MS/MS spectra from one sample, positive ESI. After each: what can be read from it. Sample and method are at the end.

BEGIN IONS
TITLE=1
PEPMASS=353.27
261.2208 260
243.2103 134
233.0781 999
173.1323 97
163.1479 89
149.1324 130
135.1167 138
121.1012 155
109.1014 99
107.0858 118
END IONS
Small ions: 149.1324 C11H17+, 135.1167 C10H15+, 107.0858 C8H11+. No confident formula. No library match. RT = 298 s

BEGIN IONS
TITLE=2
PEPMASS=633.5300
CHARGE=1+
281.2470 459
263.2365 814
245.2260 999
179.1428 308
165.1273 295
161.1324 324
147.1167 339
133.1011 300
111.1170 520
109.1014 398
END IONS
Small ions: 147.1167 C11H15+, 111.1170 C8H15+, 109.1014 C8H13+. No confident formula. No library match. RT = 297 s

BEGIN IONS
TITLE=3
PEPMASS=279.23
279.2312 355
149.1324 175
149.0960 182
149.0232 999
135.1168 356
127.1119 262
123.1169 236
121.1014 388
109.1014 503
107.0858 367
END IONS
Small ions: 135.1168 C10H15+, 127.1119 C8H15O+, 123.1169 C9H15+. No confident formula. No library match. RT = 298 s

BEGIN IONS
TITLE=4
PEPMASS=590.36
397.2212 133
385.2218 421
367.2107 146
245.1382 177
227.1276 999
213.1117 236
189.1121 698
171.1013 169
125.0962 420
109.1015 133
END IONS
Small ions: 125.0962 C8H13O+, 109.1015 C8H13+. No confident formula. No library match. RT = 295 s

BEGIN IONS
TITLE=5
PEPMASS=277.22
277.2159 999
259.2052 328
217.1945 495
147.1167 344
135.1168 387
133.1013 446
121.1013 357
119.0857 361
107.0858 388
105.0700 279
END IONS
No confident formula. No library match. RT = 297 s

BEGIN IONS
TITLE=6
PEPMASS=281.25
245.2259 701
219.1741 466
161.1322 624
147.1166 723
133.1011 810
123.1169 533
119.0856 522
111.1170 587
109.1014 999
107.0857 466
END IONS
No confident formula. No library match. RT = 295 s

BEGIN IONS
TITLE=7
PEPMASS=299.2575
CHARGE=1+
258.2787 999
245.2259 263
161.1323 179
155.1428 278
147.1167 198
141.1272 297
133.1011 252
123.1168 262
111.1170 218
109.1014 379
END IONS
Small ions: 155.1428 C10H19O+, 141.1272 C9H17O+, 109.1014 C8H13+. No confident formula. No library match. RT = 296 s

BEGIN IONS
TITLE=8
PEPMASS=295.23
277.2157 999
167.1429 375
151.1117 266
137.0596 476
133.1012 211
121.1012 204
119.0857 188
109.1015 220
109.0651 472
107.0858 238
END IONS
No confident formula. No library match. RT = 299 s

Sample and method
The study covers: Homo sapiens, Felis catus
Instrument: qExactive
Extract: 70% methanol swab extract
Method: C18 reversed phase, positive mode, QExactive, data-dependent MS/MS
Dataset: Fermentation Festival Samples GNPS
